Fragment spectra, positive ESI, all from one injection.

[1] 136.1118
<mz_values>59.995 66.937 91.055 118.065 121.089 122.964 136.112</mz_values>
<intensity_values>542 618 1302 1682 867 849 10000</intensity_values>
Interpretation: Ion formula C9H14N+; adduct and structure open. It comes off at 15.5 min.

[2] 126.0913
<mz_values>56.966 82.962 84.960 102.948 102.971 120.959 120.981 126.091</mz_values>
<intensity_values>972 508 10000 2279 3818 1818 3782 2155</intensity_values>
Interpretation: Tentative composition C7H12NO+. This spectrum alone may not be enough to confirm it. Some main peaks are unassigned, so the spectrum may be mixed. It comes off at 8.1 min.

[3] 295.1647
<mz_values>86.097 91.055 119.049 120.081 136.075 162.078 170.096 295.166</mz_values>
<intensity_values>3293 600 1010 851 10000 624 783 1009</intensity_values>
<ann>"C5H12N+" "C7H7+" "C8H7O+" "C8H10N+" "C8H10NO+" "" "C12H12N+" "C15H23N2O4+ precursor"</ann>
Interpretation: [M+H]+ of C15H22N2O4; probably Ile-Tyr, CCC(C)C(N)C(=O)NC(Cc1ccc(O)cc1)C(=O)O or a near isomer. It comes off at 7.2 min.
Structure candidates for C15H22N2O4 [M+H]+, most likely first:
H-Leu-Tyr-OH, CC(C)CC(N)C(=O)NC(Cc1ccc(O)cc1)C(=O)O (30%)
Ile-Tyr, CCC(C)C(N)C(=O)NC(Cc1ccc(O)cc1)C(=O)O (6%)
H-Tyr-Leu-OH, CC(C)CC(NC(=O)C(N)Cc1ccc(O)cc1)C(=O)O (6%)
other (58%)

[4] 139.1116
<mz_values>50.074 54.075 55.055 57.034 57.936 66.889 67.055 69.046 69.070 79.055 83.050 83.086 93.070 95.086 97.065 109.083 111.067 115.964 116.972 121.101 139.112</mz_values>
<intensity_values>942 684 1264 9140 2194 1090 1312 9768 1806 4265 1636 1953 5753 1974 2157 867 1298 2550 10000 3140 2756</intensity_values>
<ann>"" "" "C4H7+ (C5H8O lost)" "C3H5O+ (C6H10 lost)" "" "" "C5H7+ (C4H8O lost)" "" "C5H9+ (C4H6O lost)" "C6H7+ (C3H8O lost)" "C5H7O+ (C4H8 lost)" "C6H11+ (C3H4O lost)" "C7H9+ (C2H6O lost)" "C7H11+ (C2H4O lost)" "C6H9O+ (C3H6 lost)" "" "" "" "" "C9H13+ (H2O lost)" "C9H15O+ precursor"</ann>
Interpretation: Ion formula C9H15O+; adduct and structure open. It comes off at 16.7 min.

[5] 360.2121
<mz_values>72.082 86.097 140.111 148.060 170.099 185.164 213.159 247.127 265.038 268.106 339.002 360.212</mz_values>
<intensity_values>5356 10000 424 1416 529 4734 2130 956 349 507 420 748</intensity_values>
<ann>"C4H10N+" "C5H12N+" "" "C5H10NO4+" "" "" "" "" "" "" "" "C16H30N3O6+ precursor"</ann>
Interpretation: Tentative composition C16H30N3O6+. This spectrum alone may not be enough to confirm it. It comes off at 4.5 min.

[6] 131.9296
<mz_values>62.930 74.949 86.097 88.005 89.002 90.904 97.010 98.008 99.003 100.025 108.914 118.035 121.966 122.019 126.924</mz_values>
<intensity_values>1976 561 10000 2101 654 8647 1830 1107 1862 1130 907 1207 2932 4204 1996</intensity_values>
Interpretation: Likely iron adduct ion: FeC2H3NCl+. It comes off at 17.6 min.

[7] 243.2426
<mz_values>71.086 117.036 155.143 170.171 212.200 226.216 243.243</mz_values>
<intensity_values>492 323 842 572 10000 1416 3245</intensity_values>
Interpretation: Losses from the precursor: NH3 to 226.216, CH5N to 212.200. Fragments with one fitting formula: 155.143 C10H19O+. No confident formula. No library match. It comes off at 18.7 min.

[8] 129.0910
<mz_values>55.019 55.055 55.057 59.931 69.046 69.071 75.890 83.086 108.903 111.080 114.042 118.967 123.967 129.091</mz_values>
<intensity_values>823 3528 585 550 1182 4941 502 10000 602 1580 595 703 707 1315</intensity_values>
<ann>"C3H3O+ (C4H10O lost)" "C4H7+ (C3H6O2 lost)" "" "" "" "C5H9+ (C2H4O2 lost)" "" "C6H11+ (CH2O2 lost)" "" "C7H11O+ (H2O lost)" "" "" "" "C7H13O2+ precursor"</ann>
Interpretation: Tentative composition C7H13O2+. This spectrum alone may not be enough to confirm it. It comes off at 16.7 min.

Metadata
Acquired on: Q Exactive
Study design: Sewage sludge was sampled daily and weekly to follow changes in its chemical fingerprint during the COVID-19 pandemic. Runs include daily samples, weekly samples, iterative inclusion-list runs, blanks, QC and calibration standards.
Method: iterative inclusion list acquisition
Material: sewage sludge
Data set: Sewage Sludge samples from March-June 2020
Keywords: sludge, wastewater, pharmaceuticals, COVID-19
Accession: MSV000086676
